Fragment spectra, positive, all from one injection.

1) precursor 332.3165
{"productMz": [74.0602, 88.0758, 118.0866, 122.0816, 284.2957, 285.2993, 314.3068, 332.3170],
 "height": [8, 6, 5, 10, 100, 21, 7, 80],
 "ion": ["C3H8NO+", "C4H10NO+", "C5H12NO2+", "C4H12NO3+", "C18H38NO+", "", "C19H40NO2+", "C19H42NO3+ precursor"]}
Annotation: Likely formula C19H41NO3 ([M+H]+, ion C19H42NO3+). Estimated probability 0.78. Retention 19.4 min.
Chance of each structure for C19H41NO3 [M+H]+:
- CCCCCCCCCCCCCCC[N+]([O-])(CCO)CCO (in silico) (20%)
- something else (80%)

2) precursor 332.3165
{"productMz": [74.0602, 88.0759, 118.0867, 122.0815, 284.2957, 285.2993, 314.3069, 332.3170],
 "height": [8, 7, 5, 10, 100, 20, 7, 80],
 "ion": ["C3H8NO+", "C4H10NO+", "C5H12NO2+", "C4H12NO3+", "C18H38NO+", "", "C19H40NO2+", "C19H42NO3+ precursor"]}
Annotation: Likely formula C19H41NO3 ([M+H]+, ion C19H42NO3+). Estimated probability 0.78. Retention 19.4 min.
Chance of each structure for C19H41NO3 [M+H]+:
- CCCCCCCCCCCCCCC[N+]([O-])(CCO)CCO (in silico) (20%)
- something else (80%)

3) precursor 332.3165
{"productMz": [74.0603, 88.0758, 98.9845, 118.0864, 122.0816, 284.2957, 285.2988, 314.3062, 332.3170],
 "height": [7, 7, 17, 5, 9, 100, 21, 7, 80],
 "ion": ["C3H8NO+", "C4H10NO+", "", "C5H12NO2+", "C4H12NO3+", "C18H38NO+", "", "C19H40NO2+", "C19H42NO3+ precursor"]}
Annotation: Likely formula C19H41NO3 ([M+H]+, ion C19H42NO3+). This scan alone may not settle the call. Estimated probability 0.73. Retention 19.5 min.
Chance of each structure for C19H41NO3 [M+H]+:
- CCCCCCCCCCCCCCC[N+]([O-])(CCO)CCO (in silico) (15%)
- something else (85%)

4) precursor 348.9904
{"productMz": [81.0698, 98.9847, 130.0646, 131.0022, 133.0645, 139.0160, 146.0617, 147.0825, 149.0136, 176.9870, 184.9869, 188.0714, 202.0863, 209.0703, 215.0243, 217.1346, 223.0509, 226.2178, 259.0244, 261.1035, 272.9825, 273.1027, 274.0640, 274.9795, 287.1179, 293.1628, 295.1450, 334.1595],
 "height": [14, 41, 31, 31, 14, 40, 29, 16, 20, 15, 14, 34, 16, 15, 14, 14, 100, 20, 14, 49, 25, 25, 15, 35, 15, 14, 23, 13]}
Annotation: Small ions: 81.0698 C6H9+. No formula scored well. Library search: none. Retention 19.5 min.

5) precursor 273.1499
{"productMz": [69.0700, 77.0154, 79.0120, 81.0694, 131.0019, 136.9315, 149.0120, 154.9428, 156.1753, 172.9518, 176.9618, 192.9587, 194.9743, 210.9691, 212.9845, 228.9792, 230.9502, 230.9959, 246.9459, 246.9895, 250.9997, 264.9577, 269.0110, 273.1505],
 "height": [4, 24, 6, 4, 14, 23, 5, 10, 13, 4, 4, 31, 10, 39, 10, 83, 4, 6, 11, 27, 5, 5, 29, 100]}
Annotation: Small ions: 156.1753 C10H22N+, 81.0694 C6H9+. No formula scored well. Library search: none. Retention 19.5 min.

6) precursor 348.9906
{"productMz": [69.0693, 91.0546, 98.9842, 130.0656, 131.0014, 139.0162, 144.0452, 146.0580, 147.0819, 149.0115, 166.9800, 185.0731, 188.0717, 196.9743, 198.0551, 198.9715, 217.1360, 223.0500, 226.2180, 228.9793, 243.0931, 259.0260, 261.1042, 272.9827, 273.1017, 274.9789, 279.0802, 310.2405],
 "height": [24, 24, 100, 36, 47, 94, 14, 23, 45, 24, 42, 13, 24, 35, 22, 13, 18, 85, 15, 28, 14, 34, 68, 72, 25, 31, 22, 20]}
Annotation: Small ions: 130.0656 C9H8N+, 91.0546 C7H7+. Possible markers: 130.0656 (indole methylene), 91.0546 (benzyl or tropylium). No formula scored well. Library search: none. Retention 19.5 min.

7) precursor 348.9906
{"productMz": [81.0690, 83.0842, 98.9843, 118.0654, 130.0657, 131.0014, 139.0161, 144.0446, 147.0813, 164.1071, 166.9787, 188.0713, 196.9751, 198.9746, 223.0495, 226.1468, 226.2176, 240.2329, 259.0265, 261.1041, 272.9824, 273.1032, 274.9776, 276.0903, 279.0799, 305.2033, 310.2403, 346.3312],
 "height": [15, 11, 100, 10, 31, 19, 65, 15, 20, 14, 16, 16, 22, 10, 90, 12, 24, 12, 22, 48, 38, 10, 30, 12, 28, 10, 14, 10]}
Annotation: Ion formula probably C9H18Cl3NaO4P+. This spectrum alone may not be enough to confirm it. Retention 19.5 min.

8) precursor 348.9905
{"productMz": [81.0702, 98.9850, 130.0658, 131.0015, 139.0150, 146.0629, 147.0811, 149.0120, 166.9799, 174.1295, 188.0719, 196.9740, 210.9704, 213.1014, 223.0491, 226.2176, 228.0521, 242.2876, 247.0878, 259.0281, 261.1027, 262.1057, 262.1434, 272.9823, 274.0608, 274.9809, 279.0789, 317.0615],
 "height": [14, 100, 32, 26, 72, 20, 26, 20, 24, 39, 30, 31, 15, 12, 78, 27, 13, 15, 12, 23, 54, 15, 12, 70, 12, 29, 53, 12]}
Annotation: Small ions: 130.0658 C9H8N+, 81.0702 C6H9+. Possible markers: 130.0658 (indole methylene). No formula scored well. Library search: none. Retention 19.5 min.

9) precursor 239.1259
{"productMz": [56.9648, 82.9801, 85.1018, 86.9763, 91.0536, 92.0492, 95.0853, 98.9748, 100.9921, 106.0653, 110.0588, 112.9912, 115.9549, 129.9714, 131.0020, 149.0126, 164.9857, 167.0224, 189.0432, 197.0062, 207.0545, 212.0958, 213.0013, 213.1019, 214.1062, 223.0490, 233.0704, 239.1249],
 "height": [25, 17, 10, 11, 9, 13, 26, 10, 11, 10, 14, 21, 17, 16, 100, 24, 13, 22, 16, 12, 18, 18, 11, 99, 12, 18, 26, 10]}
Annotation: Small ions: 106.0653 C7H8N+, 95.0853 C7H11+, 92.0492 C6H6N+, 85.1018 C6H13+. No formula scored well. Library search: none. Retention 19.6 min.

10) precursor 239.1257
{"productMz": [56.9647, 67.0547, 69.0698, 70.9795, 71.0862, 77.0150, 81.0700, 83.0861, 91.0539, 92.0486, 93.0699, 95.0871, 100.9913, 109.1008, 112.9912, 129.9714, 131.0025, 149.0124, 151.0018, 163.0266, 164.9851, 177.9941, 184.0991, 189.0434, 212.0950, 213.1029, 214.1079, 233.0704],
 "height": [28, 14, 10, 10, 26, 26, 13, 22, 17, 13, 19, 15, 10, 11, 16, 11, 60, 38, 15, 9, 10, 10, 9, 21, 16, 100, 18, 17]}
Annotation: Ion formula probably C11H20NaO4+. This spectrum alone may not be enough to confirm it. Some main peaks are unassigned, so the spectrum may be mixed. Retention 19.7 min.

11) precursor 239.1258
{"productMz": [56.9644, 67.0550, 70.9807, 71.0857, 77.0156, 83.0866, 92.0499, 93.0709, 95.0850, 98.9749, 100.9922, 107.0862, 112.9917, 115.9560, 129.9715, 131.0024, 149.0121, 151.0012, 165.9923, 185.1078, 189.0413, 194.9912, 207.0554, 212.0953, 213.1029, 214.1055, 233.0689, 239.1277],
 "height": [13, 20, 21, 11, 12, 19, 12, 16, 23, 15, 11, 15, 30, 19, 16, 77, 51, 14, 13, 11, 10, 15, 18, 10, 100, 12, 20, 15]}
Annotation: Small ions: 95.0850 C7H11+, 92.0499 C6H6N+, 71.0857 C5H11+, 67.0550 C5H7+. No formula scored well. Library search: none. Retention 19.7 min.

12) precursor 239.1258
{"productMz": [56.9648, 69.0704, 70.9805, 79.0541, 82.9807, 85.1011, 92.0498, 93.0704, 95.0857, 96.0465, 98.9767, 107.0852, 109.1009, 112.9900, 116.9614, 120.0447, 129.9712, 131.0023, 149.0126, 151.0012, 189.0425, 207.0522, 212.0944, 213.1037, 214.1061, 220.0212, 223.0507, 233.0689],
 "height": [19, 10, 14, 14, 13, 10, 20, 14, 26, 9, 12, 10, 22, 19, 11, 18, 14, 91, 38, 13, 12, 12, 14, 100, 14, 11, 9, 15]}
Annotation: Ion formula probably C11H20NaO4+. This spectrum alone may not be enough to confirm it. Some main peaks are unassigned, so the spectrum may be mixed. Retention 19.7 min.

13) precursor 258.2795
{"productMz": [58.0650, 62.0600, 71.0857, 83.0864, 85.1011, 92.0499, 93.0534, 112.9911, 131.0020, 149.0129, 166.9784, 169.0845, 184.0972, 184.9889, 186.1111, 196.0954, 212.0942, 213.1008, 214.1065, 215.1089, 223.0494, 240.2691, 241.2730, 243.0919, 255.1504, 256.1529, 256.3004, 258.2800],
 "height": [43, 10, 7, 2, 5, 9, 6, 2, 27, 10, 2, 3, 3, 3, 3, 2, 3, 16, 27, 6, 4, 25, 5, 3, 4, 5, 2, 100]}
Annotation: Ion formula probably C16H36NO+. Retention 19.7 min.

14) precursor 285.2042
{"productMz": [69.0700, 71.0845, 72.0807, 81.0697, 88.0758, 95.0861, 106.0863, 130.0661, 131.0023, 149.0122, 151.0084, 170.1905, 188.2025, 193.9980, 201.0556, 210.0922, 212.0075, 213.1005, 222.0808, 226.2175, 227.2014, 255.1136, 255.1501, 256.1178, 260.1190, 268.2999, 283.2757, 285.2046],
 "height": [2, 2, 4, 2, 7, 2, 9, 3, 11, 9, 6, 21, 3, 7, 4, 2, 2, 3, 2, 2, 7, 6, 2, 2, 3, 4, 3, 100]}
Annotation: Small ions: 106.0863 C4H12NO2+, 81.0697 C6H9+, 72.0807 C4H10N+, 69.0700 C5H9+. No formula scored well. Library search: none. Retention 19.8 min.

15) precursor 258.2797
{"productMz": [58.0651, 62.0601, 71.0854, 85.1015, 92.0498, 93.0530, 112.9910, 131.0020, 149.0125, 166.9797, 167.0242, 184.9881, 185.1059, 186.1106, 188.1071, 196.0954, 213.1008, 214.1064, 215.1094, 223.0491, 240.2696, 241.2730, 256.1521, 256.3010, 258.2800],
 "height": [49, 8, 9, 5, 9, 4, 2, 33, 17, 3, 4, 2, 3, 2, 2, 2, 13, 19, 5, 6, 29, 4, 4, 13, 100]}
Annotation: Likely formula C16H35NO ([M+H]+, ion C16H36NO+). Retention 19.8 min.

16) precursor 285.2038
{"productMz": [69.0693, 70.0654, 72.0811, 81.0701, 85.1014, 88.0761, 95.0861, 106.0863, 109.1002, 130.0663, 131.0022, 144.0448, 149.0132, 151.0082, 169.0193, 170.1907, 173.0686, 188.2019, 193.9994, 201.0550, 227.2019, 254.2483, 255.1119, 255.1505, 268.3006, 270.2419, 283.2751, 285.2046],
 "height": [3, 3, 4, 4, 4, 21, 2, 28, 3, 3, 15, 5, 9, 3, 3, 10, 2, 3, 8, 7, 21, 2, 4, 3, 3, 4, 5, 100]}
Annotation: Small ions: 106.0863 C4H12NO2+, 85.1014 C6H13+, 81.0701 C6H9+, 72.0811 C4H10N+, 70.0654 C4H8N+, 69.0693 C5H9+. No formula scored well. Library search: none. Retention 19.8 min.

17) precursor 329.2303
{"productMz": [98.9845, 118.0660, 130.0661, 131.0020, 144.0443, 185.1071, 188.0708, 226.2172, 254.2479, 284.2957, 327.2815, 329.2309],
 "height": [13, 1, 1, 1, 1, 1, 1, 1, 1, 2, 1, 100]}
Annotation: Small ions: 118.0660 C8H8N+. No formula scored well. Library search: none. Retention 19.8 min.

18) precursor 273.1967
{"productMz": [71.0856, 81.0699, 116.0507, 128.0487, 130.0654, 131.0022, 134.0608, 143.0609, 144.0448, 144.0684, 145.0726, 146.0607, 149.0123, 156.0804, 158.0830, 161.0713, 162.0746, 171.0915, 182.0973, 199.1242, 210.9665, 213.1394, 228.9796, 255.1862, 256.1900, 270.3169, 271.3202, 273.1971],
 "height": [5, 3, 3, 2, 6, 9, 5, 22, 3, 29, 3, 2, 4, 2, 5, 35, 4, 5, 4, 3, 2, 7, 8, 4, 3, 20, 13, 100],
 "ion": ["C5H11+", "C6H9+", "C8H6N+", "", "C9H8N+", "", "C8H8NO+", "C9H7N2+", "C9H6NO+", "C9H8N2+•", "", "C9H8NO+", "", "C11H10N+", "", "C9H9N2O+", "", "C11H11N2+", "", "C13H15N2+", "", "C14H17N2+", "", "C17H23N2+", "", "", "", "C17H25N2O+ precursor"]}
Annotation: Ion formula probably C17H25N2O+. Estimated probability 0.76. Retention 19.8 min.

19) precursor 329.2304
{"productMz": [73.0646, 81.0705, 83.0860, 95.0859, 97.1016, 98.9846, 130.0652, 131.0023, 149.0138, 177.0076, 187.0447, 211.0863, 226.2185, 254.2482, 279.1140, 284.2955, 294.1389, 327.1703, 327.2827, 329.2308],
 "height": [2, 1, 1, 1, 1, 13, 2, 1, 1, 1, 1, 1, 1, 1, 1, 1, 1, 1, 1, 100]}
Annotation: Small ions: 83.0860 C6H11+. No formula scored well. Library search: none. Retention 19.9 min.

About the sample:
Instrument: maXis
Preparation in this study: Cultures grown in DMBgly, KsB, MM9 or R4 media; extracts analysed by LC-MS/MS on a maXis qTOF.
Medium: DMBgly
Run type: medium control
Study: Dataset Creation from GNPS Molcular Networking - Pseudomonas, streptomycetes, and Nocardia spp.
